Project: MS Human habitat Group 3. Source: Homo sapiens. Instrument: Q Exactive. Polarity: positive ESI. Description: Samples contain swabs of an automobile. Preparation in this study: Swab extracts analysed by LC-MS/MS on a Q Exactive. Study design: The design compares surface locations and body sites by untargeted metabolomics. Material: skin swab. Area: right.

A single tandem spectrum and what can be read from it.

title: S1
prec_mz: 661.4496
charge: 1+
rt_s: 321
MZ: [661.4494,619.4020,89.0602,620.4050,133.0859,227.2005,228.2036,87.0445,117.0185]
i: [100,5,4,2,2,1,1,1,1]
annotation: ["precursor","C30H60NaO11+ (C3H6 lost)","C4H9O2+",null,null,"C14H27O2+",null,"C4H7O2+","C4H5O4+"]
Assignment: Ion C33H66NaO11+, likely [M+Na]+ of C33H66O11; structure open. (p = 0.85).
Structure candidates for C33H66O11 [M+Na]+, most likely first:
CCCCCCCCCCCC(=O)OCCOCCOCCOCCOCCOCCOCCOCCOCCOC(C)C (49%)
something else (51%)
